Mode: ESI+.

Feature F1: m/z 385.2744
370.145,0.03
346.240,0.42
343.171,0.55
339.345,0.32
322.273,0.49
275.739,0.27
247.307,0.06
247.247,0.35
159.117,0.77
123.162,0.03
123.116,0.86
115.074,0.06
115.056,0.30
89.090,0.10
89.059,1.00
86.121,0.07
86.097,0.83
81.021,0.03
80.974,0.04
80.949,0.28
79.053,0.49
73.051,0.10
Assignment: Low-mass fragments fit 159.117 C12H15+, 123.116 C9H15+, 89.059 C4H9O2+, 86.097 C5H12N+. Commonly read as 89.059 (polyethylene glycol unit), 86.097 (leucine or isoleucine immonium), though other structures fit. Formula: undetermined. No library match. Retention 21.7 min.

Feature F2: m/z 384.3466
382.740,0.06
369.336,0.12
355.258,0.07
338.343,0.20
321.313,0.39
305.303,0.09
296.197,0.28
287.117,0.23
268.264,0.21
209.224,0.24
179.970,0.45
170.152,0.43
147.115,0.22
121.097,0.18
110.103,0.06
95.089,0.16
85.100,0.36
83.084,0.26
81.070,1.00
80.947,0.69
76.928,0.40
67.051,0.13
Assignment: Ion formula C23H46NO3+; adduct and structure open. Much of the strong signal is not assigned to this ion. Retention 21.9 min.

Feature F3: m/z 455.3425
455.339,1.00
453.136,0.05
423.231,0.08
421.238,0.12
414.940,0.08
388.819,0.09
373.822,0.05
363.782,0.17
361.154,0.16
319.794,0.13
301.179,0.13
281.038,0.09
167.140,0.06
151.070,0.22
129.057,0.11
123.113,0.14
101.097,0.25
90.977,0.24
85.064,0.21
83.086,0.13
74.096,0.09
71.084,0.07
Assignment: Low-mass fragments fit 83.086 C6H11+, 74.096 C4H12N+. Formula: undetermined. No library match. Retention 21.9 min.

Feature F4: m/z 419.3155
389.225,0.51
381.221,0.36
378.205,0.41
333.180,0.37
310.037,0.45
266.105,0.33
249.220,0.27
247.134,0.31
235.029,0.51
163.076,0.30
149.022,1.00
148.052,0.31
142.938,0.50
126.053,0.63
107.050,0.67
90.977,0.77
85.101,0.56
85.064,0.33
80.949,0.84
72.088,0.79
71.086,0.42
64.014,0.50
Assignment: Ion formula C26H43O4+; adduct and structure open. Much of the strong signal is not assigned to this ion. Retention 22.0 min.

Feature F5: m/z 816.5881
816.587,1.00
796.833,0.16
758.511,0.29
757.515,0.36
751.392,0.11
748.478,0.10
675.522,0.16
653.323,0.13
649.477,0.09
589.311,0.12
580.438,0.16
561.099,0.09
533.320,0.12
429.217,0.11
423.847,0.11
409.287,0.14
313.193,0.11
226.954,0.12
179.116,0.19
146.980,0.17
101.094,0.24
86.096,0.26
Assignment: Best ion formula, uncertain: C46H84NNaO7P+. Retention 22.0 min.

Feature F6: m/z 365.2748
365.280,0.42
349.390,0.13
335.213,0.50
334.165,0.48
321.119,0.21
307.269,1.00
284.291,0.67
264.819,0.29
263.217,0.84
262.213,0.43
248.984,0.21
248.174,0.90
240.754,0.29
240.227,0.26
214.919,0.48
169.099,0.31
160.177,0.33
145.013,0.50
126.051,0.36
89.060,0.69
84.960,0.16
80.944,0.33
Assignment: Low-mass fragments fit 145.013 C5H5O5+, 89.060 C4H9O2+. Commonly read as 89.060 (polyethylene glycol unit), though other structures fit. Formula: undetermined. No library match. Retention 22.0 min.

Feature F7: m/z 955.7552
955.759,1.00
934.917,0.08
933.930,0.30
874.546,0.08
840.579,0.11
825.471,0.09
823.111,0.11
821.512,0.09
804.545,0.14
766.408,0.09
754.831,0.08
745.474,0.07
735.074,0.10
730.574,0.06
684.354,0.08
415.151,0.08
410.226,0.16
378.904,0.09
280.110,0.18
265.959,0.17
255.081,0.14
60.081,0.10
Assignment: Best ion formula, uncertain: C57H104NaO9+. Retention 22.0 min.

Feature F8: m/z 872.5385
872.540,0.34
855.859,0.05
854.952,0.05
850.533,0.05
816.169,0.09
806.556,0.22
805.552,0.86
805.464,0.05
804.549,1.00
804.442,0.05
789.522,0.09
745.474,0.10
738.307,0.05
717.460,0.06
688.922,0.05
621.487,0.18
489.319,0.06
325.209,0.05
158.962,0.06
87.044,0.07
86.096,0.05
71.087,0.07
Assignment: Low-mass fragments fit 87.044 C4H7O2+, 86.096 C5H12N+. Formula: undetermined. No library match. Retention 22.1 min.

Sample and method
Species: Homo sapiens
Mass spectrometer: 6540 Q-TOF LC/MS
Sample: treatment: anti-CD3/CD28 antibodies; material: MAIT cells (CD161+ TCR Va7.2+), intracellular extract; time: 16 h
Data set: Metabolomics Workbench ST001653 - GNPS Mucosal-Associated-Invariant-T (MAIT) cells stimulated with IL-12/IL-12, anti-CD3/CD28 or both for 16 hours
Tags: GNPS, Metabolomics, Metabolomics Workbench
Repository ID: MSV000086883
